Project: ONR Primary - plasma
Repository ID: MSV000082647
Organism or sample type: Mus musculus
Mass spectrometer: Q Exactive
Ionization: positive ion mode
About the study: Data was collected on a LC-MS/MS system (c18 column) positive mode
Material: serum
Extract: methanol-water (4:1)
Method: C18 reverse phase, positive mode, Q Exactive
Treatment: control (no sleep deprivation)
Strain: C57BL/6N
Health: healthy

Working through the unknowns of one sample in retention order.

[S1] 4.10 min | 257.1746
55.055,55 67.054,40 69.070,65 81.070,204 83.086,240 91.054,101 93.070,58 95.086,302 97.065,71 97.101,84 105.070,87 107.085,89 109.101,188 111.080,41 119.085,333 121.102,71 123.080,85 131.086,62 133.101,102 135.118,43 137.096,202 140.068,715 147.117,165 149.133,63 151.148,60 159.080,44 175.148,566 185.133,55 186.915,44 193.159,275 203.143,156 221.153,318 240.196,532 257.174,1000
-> The ion is C14H25O4+. Class: Fatty Acyls. (p = 1.00).
Fragment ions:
257.174 C14H25O4+ precursor
221.153 C14H21O2+
203.143 C14H19O+
193.159 C13H21O+
185.133 C14H17+
175.148 C13H19+
159.080 C11H11O+
151.148 C11H19+
149.133 C11H17+
147.117 C11H15+
137.096 C9H13O+
135.118 C10H15+
133.101 C10H13+
131.086 C10H11+
123.080 C8H11O+
121.102 C9H13+
119.085 C9H11+
111.080 C7H11O+
109.101 C8H13+
107.085 C8H11+
105.070 C8H9+
97.101 C7H13+
97.065 C6H9O+
95.086 C7H11+
93.070 C7H9+
91.054 C7H7+
83.086 C6H11+
81.070 C6H9+
69.070 C5H9+
67.054 C5H7+
55.055 C4H7+

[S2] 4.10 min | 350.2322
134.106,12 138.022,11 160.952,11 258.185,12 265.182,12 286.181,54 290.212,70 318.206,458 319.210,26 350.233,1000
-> C20H32NO4+; most likely C20H31NO4 as [M+H]+. No structure assigned. (p = 0.84).
Fragment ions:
350.233 C20H32NO4+ precursor
318.206 C19H28NO3+
290.212 C18H28NO2+
286.181 C18H24NO2+

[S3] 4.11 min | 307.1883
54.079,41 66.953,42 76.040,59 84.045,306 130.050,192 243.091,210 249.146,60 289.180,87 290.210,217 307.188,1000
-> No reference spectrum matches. Formula: undetermined. Low-mass fragments fit 130.050 C5H8NO3+, 84.045 C4H6NO+, 76.040 C2H6NO2+.

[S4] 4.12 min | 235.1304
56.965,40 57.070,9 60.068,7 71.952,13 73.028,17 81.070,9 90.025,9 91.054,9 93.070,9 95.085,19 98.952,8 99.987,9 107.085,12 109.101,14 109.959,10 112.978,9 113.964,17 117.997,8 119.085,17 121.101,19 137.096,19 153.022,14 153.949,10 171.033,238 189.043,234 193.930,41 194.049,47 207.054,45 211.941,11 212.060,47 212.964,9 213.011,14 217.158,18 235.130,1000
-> Best ion formula, uncertain: C12H20NaO3+. This spectrum alone may not be enough to confirm it.

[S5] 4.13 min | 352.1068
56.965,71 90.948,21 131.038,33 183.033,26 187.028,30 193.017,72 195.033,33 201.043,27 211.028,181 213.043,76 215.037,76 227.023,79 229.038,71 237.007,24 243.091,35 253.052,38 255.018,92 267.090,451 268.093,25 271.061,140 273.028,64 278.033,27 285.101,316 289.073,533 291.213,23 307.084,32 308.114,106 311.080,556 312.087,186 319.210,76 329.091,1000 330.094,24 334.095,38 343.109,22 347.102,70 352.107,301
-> Likely metal adduct ion. (p = 0.58)

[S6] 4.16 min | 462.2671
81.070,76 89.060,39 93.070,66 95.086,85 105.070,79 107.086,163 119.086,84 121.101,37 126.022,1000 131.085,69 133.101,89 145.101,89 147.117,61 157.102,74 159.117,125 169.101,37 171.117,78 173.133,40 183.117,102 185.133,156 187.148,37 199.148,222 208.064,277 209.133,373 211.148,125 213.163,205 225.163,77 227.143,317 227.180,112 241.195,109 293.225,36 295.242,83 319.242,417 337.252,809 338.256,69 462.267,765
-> Best ion formula, uncertain: C26H40NO4S+. (p = 0.64).
Fragment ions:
462.267 C26H40NO4S+ precursor
337.252 C24H33O+
319.242 C24H31+
295.242 C22H31+
241.195 C18H25+
227.180 C17H23+
227.143 C16H19O+
225.163 C17H21+
213.163 C16H21+
211.148 C16H19+
209.133 C16H17+
208.064 C7H14NO4S+
199.148 C15H19+
185.133 C14H17+
183.117 C14H15+
173.133 C13H17+
171.117 C13H15+
159.117 C12H15+
157.102 C12H13+
147.117 C11H15+
145.101 C11H13+
133.101 C10H13+
131.085 C10H11+
126.022 C2H8NO3S+
119.086 C9H11+
107.086 C8H11+
105.070 C8H9+
95.086 C7H11+
93.070 C7H9+
81.070 C6H9+

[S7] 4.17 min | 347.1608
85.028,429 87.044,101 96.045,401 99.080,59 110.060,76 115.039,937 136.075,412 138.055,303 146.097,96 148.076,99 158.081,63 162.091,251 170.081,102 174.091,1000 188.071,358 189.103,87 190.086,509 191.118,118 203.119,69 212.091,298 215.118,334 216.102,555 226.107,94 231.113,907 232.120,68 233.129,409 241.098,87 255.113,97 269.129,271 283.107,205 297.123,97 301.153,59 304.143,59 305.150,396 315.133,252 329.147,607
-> C18H23N2O5+; most likely C18H22N2O5 as [M+H]+. No structure assigned. (p = 0.86).
Fragment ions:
315.133 C17H19N2O4+
305.150 C16H21N2O4+
297.123 C17H17N2O3+
283.107 C16H15N2O3+
269.129 C16H17N2O2+
255.113 C15H15N2O2+
241.098 C14H13N2O2+
233.129 C13H17N2O2+
231.113 C13H15N2O2+
226.107 C11H16NO4+
216.102 C13H14NO2+
215.118 C13H15N2O+
212.091 C10H14NO4+
203.119 C12H15N2O+
191.118 C11H15N2O+
190.086 C11H12NO2+
189.103 C11H13N2O+
188.071 C11H10NO2+
174.091 C11H12NO+
170.081 C8H12NO3+
162.091 C10H12NO+
158.081 C7H12NO3+
148.076 C9H10NO+
146.097 C10H12N+
138.055 C7H8NO2+
136.075 C8H10NO+
115.039 C5H7O3+
110.060 C6H8NO+
99.080 C6H11O+
96.045 C5H6NO+
87.044 C4H7O2+
85.028 C4H5O2+

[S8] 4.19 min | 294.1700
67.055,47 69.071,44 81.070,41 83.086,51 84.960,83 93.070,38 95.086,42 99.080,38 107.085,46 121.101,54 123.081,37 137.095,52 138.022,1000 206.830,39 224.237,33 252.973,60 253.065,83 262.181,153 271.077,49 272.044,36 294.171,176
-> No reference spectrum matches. Formula: undetermined. Low-mass fragments fit 121.101 C9H13+, 83.086 C6H11+.

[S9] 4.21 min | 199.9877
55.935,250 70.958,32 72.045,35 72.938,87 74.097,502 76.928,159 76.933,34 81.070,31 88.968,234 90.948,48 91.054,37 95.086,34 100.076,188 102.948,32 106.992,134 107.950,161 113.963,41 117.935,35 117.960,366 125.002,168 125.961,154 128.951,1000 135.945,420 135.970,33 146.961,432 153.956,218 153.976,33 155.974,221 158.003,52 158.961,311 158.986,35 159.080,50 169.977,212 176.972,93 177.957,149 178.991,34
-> Likely inorganic or metal-containing ion. (p = 0.80)

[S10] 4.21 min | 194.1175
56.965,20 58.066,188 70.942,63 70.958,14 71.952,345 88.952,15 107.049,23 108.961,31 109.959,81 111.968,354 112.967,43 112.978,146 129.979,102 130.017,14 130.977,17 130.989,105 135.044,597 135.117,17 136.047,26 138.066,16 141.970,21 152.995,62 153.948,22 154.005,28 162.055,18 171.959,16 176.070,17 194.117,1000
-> C11H16NO2+; most likely C11H16NO2 as [M]+. No structure assigned.

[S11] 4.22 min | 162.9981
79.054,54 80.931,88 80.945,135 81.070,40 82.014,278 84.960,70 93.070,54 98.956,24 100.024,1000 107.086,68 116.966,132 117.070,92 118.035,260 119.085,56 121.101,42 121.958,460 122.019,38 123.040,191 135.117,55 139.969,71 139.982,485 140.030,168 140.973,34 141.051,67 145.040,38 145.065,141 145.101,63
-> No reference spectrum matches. Formula: undetermined.

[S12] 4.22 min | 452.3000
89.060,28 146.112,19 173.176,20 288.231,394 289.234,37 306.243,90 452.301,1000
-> Best ion formula, uncertain: C25H42NO6+. This scan alone may not settle the call. (p = 0.82).
Fragment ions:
452.301 C25H42NO6+ precursor
306.243 C19H32NO2+
288.231 C19H30NO+

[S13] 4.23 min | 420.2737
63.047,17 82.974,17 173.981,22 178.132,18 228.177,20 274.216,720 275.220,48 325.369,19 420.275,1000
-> Best ion formula, uncertain: C24H38NO5+. (p = 0.71).
Fragment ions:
420.275 C24H38NO5+ precursor
274.216 C18H28NO+

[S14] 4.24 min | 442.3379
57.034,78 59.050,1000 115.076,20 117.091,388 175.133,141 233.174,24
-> [M+NH4]+ of C21H44O8, probably PPG (7), CC(O)COC(C)COC(C)COC(C)COC(C)COC(C)COC(C)CO. (p = 0.86).
Ranked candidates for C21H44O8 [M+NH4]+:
PPG (7), CC(O)COC(C)COC(C)COC(C)COC(C)COC(C)COC(C)CO 0.86
CC(O)COCC(C)OCC(C)OCC(C)OCC(C)OCC(C)OCC(C)O 0.03
not listed 0.11
Fragment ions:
175.133 C9H19O3+
117.091 C6H13O2+
59.050 C3H7O+
57.034 C3H5O+

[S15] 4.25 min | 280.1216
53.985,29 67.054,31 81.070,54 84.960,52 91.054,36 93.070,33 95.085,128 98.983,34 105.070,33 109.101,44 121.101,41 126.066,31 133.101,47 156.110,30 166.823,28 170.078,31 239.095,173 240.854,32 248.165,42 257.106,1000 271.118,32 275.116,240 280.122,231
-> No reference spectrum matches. Formula: undetermined. Low-mass fragments fit 95.085 C7H11+, 81.070 C6H9+.

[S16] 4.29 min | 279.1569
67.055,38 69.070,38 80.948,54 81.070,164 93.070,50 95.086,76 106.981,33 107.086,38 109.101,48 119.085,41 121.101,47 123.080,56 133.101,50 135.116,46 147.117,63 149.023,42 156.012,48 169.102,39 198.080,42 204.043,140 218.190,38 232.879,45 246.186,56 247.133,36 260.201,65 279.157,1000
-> C14H24NaO4+; most likely C14H24O4 as [M+Na]+. No structure assigned. This scan alone may not settle the call. (p = 0.77).
Fragment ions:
279.157 C14H24NaO4+ precursor
147.117 C11H15+
135.116 C10H15+
133.101 C10H13+
123.080 C8H11O+
121.101 C9H13+
119.085 C9H11+
109.101 C8H13+
107.086 C8H11+
95.086 C7H11+
93.070 C7H9+
81.070 C6H9+
69.070 C5H9+
67.055 C5H7+
